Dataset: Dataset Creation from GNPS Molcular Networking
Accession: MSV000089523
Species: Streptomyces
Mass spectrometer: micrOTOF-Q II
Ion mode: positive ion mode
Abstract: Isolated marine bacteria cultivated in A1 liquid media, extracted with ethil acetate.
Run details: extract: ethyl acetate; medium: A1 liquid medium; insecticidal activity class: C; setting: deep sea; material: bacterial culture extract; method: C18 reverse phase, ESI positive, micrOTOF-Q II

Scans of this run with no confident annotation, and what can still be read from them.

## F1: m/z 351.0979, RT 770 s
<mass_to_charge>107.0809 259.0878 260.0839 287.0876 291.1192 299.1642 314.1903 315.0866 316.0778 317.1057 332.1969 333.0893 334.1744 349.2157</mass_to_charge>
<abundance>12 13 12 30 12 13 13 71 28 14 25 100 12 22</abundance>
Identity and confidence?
Ion formula C19H15N2O5+; adduct and structure open. This ion alone may not settle the call.

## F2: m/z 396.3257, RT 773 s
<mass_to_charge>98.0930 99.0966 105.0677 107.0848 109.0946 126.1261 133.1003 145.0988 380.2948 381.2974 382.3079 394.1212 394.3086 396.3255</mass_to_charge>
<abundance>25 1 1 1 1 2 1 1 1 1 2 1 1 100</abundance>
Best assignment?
Ion formula C27H42NO+; adduct and structure open.

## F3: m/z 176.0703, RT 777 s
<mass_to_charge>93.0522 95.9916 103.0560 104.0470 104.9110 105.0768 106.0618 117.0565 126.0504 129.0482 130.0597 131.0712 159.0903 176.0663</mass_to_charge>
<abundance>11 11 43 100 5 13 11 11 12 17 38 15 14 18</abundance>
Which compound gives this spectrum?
C10H10NO2+; most likely C10H9NO2 as [M+H]+. No structure assigned. Much of the strong signal is not assigned to this ion.

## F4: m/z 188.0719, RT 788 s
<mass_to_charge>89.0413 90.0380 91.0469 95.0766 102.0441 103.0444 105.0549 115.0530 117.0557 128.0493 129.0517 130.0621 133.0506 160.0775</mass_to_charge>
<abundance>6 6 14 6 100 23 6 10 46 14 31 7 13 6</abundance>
<ion>"" "" "" "" "" "" "" "C9H7+ (loss of C2H3NO2)" "" "C9H6N+ (loss of C2H4O2)" "" "" "" ""</ion>
Which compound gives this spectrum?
Ion formula probably C11H10NO2+. This scan alone may not settle the call.

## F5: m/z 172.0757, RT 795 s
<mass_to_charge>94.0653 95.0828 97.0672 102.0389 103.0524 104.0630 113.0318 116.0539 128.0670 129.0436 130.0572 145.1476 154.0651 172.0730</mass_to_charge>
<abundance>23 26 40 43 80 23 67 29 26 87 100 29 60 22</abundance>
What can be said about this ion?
Losses from the precursor: H2O to 154.0651. By mass alone: 94.0653 C6H8N+. No confident formula. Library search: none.

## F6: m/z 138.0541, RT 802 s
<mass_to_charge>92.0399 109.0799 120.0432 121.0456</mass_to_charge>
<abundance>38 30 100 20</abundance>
<ion>"" "" "C7H6NO+ (loss of H2O)" ""</ion>
Annotation?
Ion formula probably C7H8NO2+.

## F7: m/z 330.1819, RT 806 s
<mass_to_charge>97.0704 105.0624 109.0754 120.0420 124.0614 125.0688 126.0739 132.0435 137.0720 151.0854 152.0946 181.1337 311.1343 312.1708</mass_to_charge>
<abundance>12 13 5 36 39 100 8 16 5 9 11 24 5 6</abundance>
<ion>"" "" "C6H9N2+" "C7H6NO+" "" "C6H9N2O+" "" "C8H6NO+" "C7H9N2O+" "C8H11N2O+" "" "C10H17N2O+" "" "C18H22N3O2+ (loss of H2O)"</ion>
Annotation?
Ion formula probably C18H24N3O3+.
Structure candidates for C18H23N3O3 [M+H]+, most likely first: CCCCOc1ccc(C=Nn2c(N)cc(C)cc2=O)cc1OC, p=0.04; COc1cc(C=Nn2c(N)cc(C)cc2=O)ccc1OCC(C)C, p=0.04; CCCCOc1cc(C=Nn2c(N)cc(C)cc2=O)ccc1OC, p=0.03; none of these, p=0.89

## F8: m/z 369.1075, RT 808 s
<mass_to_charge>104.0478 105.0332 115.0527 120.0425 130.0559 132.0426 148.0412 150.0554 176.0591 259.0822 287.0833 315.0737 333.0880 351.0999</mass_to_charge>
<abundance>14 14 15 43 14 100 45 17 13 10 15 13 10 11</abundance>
<ion>"C7H6N+" "C7H5O+" "C9H7+" "C7H6NO+" "" "C8H6NO+" "" "C8H8NO2+" "" "" "C18H11N2O2+ (loss of CH6O4)" "C19H11N2O3+ (loss of 3 H2O)" "C19H13N2O4+ (loss of 2 H2O)" "C19H15N2O5+ (loss of H2O)"</ion>
Identity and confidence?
C19H17N2O6+; most likely C19H16N2O6 as [M+H]+. No structure assigned.

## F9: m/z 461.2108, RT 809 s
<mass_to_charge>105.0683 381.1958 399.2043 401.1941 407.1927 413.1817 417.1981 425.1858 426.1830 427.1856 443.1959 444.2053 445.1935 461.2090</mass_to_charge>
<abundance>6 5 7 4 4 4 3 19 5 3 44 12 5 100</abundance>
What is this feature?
Losses from the precursor: H2O to 443.1959, 2 H2O to 425.1858. No confident formula. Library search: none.

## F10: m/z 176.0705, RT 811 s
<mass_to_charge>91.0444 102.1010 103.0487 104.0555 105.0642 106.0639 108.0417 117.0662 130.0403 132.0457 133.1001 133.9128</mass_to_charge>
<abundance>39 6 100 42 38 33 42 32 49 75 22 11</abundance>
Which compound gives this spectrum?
Ion formula probably C10H10NO2+. Much of the strong signal is not assigned to this ion.

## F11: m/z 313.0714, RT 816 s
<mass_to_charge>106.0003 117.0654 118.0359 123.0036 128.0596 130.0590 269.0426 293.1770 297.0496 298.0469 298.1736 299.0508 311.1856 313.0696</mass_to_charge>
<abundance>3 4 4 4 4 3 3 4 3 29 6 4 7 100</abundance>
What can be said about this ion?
Ion formula probably C17H13O6+.

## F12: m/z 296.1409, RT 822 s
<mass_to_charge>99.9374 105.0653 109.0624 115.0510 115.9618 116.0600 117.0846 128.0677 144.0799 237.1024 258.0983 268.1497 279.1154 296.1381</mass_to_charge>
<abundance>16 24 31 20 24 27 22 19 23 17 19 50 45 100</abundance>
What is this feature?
Candidate ion formulas, none certain: C14H22N3O2S+ 0.15. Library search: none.

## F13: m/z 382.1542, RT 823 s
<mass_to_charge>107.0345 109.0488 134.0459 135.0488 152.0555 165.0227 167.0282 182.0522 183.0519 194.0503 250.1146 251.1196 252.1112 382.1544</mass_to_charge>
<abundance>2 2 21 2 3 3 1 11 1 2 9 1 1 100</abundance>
<ion>"" "" "" "" "C5H6N5O+" "" "C7H7N2OS+" "" "" "" "C12H16N3O3+" "" "" "precursor"</ion>
Annotation?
Likely CSc1nc(NCC=C(C)C)c2ncn(C3OC(CO)C(O)C3O)c2n1 (C16H23N5O4S, [M+H]+). Class: Purine nucleosides.
Structure candidates for C16H23N5O4S [M+H]+, most likely first: CSc1nc(NCC=C(C)C)c2ncn(C3OC(CO)C(O)C3O)c2n1, p=0.73; none of these, p=0.27

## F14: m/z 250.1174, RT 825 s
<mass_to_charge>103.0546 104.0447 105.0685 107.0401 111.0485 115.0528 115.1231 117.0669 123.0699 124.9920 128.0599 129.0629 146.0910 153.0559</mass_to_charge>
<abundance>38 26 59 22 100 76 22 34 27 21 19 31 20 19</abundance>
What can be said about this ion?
By mass alone: 115.1231 C6H15N2+. No confident formula. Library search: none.

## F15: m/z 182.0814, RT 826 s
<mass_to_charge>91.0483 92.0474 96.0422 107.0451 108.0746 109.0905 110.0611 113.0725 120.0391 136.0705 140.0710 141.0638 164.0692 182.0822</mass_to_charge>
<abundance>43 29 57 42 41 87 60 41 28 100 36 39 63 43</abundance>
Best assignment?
C9H12NO3+; most likely C9H11NO3 as [M+H]+. No structure assigned. Much of the strong signal is not assigned to this ion.
